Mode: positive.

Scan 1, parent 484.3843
mz=85.102 int=7 [C6H13+]; mz=89.059 int=43 [C4H9O2+]; mz=133.085 int=31 [C6H13O3+]; mz=134.092 int=7; mz=177.112 int=21 [C8H17O4+]; mz=178.111 int=8; mz=239.146 int=12; mz=273.241 int=7; mz=327.202 int=56 [C14H31O8+]; mz=328.208 int=8; mz=340.287 int=13; mz=467.359 int=100 [C24H51O8+ (NH3 lost)]; mz=468.361 int=37; mz=484.383 int=78 [C24H54NO8+ precursor]
Assignment: [M+NH4]+ of C24H50O8; a weak lead is CCCCCCCCCCOCCOCCOCCOCCOCCOCCOCCO or something close to it. Class: Organooxygen compounds. Retention time: 356 s.
Candidates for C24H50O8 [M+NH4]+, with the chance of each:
- CCCCCCCCCCOCCOCCOCCOCCOCCOCCOCCO (0.56)
- CC(C)CCCCCCCOCCOCCOCCOCCOCCOCCOCCO (0.06)
- something else (0.38)

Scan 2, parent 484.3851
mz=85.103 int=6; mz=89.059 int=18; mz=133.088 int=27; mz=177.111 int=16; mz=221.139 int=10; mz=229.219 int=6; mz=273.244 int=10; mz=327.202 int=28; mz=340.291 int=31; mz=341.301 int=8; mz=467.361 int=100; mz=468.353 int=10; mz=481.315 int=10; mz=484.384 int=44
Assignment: The ion is C24H54NO8+. Retention time: 357 s.

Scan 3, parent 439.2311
mz=89.059 int=7 [C4H9O2+]; mz=107.085 int=3 [C8H11+]; mz=109.099 int=3; mz=121.102 int=5 [C9H13+]; mz=133.088 int=5; mz=177.111 int=10; mz=177.165 int=13 [C13H21+]; mz=283.174 int=9 [C12H27O7+]; mz=377.230 int=3 [C20H34NaO5+ (CH2O3 lost)]; mz=379.209 int=10 [C19H32NaO6+ (C2H4O2 lost)]; mz=423.332 int=25; mz=424.339 int=5; mz=437.249 int=11; mz=439.229 int=100 [C21H36NaO8+ precursor]
Assignment: Likely formula C21H36O8 ([M+Na]+, ion C21H36NaO8+). Retention time: 358 s.

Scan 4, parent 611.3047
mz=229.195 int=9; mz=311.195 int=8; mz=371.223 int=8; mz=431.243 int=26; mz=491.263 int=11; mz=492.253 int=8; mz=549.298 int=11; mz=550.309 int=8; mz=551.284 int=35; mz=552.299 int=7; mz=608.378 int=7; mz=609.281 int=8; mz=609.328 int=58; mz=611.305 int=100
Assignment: Ion formula probably C29H48NaO12+. This scan alone may not settle the call. Retention time: 358 s.

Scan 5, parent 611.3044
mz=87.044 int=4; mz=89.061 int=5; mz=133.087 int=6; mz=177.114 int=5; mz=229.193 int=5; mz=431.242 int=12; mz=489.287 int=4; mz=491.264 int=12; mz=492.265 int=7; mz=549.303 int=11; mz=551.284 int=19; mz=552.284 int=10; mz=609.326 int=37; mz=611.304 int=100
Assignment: Ion formula probably C29H48NaO12+. This scan alone may not settle the call. Retention time: 359 s.

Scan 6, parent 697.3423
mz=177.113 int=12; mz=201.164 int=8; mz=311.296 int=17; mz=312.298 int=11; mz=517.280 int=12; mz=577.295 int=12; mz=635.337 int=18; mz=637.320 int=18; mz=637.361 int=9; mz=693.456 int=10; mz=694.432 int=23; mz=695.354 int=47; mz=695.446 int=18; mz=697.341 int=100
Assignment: Ion formula probably C33H54NaO14+. This scan alone may not settle the call. Retention time: 359 s.

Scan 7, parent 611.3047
mz=133.102 int=5 [C10H13+]; mz=147.116 int=3 [C11H15+]; mz=173.132 int=4 [C13H17+]; mz=289.218 int=3; mz=371.219 int=7 [C21H32NaO4+]; mz=431.239 int=15 [C23H36NaO6+]; mz=491.261 int=22; mz=492.267 int=3; mz=493.263 int=3; mz=549.305 int=4 [C28H46NaO9+ (CH2O3 lost)]; mz=551.284 int=25; mz=552.281 int=6; mz=609.326 int=22; mz=611.306 int=100 [C29H48NaO12+ precursor]
Assignment: Ion formula probably C29H48NaO12+. This scan alone may not settle the call. Retention time: 360 s.

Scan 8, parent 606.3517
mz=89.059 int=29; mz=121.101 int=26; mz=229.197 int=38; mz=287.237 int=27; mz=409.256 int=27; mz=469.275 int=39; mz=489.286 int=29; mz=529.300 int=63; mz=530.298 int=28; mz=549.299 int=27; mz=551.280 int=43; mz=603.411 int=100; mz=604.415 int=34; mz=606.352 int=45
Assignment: Ion formula probably C29H52NO12+. This scan alone may not settle the call. Retention time: 360 s.

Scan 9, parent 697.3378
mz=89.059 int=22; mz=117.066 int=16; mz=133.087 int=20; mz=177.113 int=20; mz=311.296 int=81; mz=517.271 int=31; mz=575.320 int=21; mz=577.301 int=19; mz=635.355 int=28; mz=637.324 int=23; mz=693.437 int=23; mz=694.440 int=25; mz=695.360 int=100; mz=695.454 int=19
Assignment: Ion formula probably C33H54NaO14+. This scan alone may not settle the call. Retention time: 360 s.

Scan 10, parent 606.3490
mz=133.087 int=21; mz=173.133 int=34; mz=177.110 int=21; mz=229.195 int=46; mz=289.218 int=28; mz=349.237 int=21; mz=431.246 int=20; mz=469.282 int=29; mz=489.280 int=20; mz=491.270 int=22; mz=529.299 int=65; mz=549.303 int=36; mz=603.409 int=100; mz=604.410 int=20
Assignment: Ion formula probably C29H52NO12+. This scan alone may not settle the call. Retention time: 361 s.

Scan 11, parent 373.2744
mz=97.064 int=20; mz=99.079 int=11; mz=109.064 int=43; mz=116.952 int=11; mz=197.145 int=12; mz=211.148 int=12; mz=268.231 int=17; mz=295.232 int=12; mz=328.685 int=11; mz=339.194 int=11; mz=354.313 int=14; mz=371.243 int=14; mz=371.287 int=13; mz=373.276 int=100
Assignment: No confident match or formula. Retention time: 361 s.

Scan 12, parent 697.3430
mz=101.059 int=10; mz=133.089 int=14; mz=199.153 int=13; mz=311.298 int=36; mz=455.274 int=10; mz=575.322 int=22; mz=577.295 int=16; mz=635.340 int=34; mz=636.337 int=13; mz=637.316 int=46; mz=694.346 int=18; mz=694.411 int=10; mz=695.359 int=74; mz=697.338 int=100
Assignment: Ion formula probably C33H54NaO14+. This scan alone may not settle the call. Retention time: 361 s.

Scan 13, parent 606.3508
mz=121.101 int=28 [C9H13+]; mz=133.083 int=49; mz=133.102 int=35 [C10H13+]; mz=145.101 int=30 [C11H13+]; mz=147.114 int=30; mz=173.134 int=36; mz=229.194 int=64 [C17H25+]; mz=289.217 int=54 [C19H29O2+]; mz=469.280 int=45 [C25H41O8+]; mz=470.286 int=26 [C25H42O8+•]; mz=529.304 int=42; mz=530.310 int=39 [C27H46O10+•]; mz=551.276 int=27; mz=603.411 int=100
Assignment: Ion formula probably C29H52NO12+. This scan alone may not settle the call. Retention time: 361 s.

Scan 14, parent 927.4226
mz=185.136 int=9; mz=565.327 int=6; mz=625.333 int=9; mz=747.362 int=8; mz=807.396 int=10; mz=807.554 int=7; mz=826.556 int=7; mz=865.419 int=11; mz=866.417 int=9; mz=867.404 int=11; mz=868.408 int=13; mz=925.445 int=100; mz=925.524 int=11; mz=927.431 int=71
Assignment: Mass differences fit C2H4O2 to 867.404. Retention time: 362 s.

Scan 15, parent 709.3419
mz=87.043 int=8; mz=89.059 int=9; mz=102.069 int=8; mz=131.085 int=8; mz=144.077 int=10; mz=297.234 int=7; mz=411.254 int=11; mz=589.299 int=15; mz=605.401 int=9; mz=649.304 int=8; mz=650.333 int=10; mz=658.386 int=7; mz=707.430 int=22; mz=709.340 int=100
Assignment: Ion formula probably C34H54NaO14+. This scan alone may not settle the call. Retention time: 362 s.

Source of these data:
Organism: Homo sapiens
MS platform: maXis impact HD
Preparation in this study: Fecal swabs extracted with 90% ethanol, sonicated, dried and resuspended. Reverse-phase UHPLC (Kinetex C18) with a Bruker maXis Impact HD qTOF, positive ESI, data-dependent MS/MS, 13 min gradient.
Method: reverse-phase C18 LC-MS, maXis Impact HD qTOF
Material: stool (fecal swab)
Extract: 90% ethanol-water
Dataset: American Gut Phase 1 - Metabolomics
MassIVE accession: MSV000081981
